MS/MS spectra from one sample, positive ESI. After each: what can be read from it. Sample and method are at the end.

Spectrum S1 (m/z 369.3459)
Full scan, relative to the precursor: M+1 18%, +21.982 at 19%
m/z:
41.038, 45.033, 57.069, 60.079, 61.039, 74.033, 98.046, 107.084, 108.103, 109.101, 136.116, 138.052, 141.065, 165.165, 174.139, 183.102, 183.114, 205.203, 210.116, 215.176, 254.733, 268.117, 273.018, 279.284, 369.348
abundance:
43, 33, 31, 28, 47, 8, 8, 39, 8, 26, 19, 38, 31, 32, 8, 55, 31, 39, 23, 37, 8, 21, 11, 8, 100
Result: Small ions: 109.101 C8H13+, 60.079 C3H10N+, 57.069 C4H9+, 45.033 C2H5O+, 41.038 C3H5+. Candidate ion formulas, none certain: C22H45N2O2+ (64% of fragment height). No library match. Elutes at 906 s. Energy setting: 20.

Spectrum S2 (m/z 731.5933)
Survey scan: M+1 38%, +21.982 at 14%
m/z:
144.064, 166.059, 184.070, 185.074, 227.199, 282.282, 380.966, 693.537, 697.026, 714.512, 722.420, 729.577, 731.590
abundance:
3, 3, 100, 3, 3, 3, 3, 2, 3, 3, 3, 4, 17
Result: The ion is C41H84N2O6P+. A better scan would help confirm this. Elutes at 906 s. Energy setting: 20.

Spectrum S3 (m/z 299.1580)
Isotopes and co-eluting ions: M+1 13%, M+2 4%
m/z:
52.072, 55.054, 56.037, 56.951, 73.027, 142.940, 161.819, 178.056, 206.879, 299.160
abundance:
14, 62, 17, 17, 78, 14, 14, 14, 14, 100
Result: Small ions: 73.027 C3H5O2+, 55.054 C4H7+. Candidate ion formulas, none certain: C14H23N2O5+ (56% of fragment height). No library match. Elutes at 907 s. Energy setting: 20.

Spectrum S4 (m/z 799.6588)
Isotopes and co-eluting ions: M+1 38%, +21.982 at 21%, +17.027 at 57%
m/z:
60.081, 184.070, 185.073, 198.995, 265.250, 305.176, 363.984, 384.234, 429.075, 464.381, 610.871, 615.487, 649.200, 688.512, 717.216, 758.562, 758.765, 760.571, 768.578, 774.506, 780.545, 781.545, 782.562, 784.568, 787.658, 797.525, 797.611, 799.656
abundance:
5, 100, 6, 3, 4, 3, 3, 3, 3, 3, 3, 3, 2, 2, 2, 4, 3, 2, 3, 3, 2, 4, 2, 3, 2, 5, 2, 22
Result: Assigned ions: 265.250 C18H33O+, 60.081 C3H10N+. Tentative composition C46H92N2O6P+. Elutes at 905 s. Energy setting: 20.

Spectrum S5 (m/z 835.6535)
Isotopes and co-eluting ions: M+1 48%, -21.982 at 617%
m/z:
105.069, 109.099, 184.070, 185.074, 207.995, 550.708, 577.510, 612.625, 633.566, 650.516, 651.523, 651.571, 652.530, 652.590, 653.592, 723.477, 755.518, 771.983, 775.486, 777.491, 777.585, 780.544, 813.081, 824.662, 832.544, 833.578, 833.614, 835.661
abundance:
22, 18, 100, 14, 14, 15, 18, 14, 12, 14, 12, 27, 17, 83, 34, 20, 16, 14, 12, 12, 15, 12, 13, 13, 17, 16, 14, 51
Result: Tentative composition C47H93N2NaO6P+. This ion alone may not settle the call. Elutes at 904 s. Energy setting: 20.

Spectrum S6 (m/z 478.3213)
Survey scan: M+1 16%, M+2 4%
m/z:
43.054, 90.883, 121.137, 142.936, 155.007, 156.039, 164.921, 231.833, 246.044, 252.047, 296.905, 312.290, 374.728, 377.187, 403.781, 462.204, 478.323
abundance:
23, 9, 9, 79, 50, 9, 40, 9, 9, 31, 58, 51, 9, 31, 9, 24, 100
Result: Tentative composition C24H49NO6P+. A better scan would help confirm this. Elutes at 907 s. Energy setting: 20.

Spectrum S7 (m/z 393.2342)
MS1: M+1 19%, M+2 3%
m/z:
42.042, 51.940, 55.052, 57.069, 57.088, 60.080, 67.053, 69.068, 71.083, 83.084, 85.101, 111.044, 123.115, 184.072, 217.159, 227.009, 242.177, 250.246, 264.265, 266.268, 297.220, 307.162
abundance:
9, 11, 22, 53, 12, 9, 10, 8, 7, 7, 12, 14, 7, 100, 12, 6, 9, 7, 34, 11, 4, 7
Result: Small ions: 85.101 C6H13+, 69.068 C5H9+, 60.080 C3H10N+, 57.069 C4H9+, 55.052 C4H7+. No confident formula. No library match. Elutes at 905 s. Energy setting: 20.

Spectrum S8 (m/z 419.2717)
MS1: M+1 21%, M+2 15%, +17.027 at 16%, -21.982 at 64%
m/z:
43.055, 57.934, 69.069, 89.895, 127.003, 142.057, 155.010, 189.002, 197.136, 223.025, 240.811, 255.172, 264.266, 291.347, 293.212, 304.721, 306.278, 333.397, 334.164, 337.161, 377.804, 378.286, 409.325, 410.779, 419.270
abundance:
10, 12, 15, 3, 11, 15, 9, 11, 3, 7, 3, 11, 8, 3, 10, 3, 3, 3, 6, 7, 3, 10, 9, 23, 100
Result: Small ions: 69.069 C5H9+, 43.055 C3H7+. No confident formula. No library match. Elutes at 904 s. Energy setting: 20.

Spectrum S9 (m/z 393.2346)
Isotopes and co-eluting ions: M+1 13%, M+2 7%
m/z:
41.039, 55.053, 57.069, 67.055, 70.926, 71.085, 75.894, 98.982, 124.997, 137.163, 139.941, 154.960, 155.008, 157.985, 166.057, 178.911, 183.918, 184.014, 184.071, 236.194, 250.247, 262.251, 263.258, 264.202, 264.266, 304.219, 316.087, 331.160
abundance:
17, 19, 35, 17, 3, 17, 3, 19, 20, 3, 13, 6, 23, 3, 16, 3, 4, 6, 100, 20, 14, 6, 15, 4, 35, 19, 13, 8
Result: Small ions: 71.085 C5H11+, 67.055 C5H7+, 57.069 C4H9+, 55.053 C4H7+, 41.039 C3H5+. No confident formula. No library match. Elutes at 905 s. Energy setting: 20.

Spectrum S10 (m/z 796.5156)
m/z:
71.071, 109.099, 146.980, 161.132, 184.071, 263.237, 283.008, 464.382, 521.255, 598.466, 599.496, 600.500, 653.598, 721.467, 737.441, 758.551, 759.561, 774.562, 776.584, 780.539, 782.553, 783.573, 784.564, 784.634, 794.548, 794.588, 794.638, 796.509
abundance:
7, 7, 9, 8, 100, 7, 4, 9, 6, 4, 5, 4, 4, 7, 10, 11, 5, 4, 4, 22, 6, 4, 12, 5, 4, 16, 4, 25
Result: Likely the lipid PC 34:2 (C42H80NO8P, [M+K]+). This ion alone may not settle the call. The spectrum may be mixed. Elutes at 906 s. Energy setting: 20.

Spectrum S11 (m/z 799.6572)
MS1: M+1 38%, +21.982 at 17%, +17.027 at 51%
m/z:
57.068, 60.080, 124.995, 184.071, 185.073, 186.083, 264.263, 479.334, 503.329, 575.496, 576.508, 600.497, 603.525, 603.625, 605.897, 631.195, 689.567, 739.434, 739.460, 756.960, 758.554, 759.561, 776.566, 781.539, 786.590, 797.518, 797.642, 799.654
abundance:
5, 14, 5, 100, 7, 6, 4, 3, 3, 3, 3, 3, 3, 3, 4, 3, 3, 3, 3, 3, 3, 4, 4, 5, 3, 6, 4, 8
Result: Fragments: 184.071 C5H15NO4P+, 60.080 C3H10N+, 57.068 C4H9+. Likely formula C46H91N2O6P ([M+H]+, ion C46H92N2O6P+). Elutes at 905 s. Energy setting: 20.

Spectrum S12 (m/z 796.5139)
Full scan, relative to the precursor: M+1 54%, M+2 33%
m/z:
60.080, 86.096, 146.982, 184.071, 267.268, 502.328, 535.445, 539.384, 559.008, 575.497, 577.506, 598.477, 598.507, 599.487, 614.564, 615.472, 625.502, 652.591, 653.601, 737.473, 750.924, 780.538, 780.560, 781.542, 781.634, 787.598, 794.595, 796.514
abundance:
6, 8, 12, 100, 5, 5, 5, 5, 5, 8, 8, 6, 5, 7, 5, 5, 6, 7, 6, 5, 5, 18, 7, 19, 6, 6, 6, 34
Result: A weak lead: PC 34:2, C42H80NO8P, [M+K]+. This ion alone may not settle the call. Elutes at 904 s. Energy setting: 20.

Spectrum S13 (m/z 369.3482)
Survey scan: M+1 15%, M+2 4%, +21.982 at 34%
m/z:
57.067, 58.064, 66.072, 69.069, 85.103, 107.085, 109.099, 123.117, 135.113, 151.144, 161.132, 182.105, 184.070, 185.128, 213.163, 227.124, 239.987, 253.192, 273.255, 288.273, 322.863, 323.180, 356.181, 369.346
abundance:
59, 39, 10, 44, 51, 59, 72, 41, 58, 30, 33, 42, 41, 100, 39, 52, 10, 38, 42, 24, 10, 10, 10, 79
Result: Small ions: 69.069 C5H9+, 58.064 C3H8N+. No confident formula. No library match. Elutes at 906 s. Energy setting: 20.

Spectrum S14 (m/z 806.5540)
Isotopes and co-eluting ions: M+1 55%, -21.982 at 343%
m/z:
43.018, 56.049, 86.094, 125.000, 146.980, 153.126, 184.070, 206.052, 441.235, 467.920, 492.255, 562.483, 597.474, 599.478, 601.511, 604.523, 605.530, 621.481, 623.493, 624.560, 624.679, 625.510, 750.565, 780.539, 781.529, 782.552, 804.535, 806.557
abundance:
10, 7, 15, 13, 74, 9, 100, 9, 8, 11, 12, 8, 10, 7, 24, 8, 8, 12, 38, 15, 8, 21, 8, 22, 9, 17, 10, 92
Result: A weak lead: PC 38:6, C46H80NO8P, [M+H]+. A better scan would help confirm this. Elutes at 905 s. Energy setting: 20.

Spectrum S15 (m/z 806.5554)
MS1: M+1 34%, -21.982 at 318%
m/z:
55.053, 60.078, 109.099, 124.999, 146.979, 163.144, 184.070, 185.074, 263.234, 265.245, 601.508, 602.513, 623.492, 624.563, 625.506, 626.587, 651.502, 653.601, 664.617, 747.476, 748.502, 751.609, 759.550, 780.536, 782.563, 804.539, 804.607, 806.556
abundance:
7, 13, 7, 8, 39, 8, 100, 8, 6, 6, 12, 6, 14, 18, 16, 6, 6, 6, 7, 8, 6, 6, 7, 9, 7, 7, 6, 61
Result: A weak lead: PC 38:6, C46H80NO8P, [M+H]+. A better scan would help confirm this. Elutes at 907 s. Energy setting: 20.

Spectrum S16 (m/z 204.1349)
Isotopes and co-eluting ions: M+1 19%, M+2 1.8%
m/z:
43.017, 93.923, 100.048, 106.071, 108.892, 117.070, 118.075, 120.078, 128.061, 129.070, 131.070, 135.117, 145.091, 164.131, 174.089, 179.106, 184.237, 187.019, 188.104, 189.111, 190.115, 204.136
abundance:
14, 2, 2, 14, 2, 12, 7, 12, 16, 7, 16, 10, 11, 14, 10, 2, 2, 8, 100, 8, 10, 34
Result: Likely formula C13H17NO ([M+H]+, ion C13H18NO+). A better scan would help confirm this. Elutes at 907 s. Energy setting: 20.

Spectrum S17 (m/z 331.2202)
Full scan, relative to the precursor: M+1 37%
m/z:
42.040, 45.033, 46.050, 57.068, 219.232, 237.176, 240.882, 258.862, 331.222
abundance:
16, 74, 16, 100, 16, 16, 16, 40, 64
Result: Small ions: 57.068 C4H9+, 45.033 C2H5O+. No confident formula. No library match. Elutes at 907 s. Energy setting: 20.

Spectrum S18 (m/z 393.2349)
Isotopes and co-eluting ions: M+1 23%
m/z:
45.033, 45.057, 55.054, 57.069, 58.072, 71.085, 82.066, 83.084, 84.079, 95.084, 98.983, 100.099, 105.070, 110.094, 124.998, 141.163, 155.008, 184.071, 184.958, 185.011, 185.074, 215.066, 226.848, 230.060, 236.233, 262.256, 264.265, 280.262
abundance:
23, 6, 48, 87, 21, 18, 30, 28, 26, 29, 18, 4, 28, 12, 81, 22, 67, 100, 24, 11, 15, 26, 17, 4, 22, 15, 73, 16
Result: Small ions: 84.079 C5H10N+, 83.084 C6H11+, 82.066 C5H8N+, 57.069 C4H9+, 55.054 C4H7+. Candidate ion formulas, none certain: C21H33N2O5+ (74% of fragment height). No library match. Elutes at 906 s. Energy setting: 20.

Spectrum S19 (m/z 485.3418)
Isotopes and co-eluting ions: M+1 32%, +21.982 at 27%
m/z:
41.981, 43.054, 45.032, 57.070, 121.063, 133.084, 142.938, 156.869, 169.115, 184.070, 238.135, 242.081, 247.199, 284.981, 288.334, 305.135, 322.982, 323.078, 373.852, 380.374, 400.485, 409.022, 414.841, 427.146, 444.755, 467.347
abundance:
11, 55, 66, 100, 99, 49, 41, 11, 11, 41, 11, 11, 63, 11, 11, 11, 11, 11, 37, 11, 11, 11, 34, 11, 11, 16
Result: Small ions: 57.070 C4H9+, 45.032 C2H5O+, 43.054 C3H7+. No confident formula. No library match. Elutes at 904 s. Energy setting: 20.

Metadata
Species: Homo sapiens
Mass spectrometer: Bruker TIMS tof MS
Preparation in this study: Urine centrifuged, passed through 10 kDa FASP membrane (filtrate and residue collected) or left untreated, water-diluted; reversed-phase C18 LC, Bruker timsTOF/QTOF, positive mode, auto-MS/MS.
Extract: FASP filtrate
Material: urine
Run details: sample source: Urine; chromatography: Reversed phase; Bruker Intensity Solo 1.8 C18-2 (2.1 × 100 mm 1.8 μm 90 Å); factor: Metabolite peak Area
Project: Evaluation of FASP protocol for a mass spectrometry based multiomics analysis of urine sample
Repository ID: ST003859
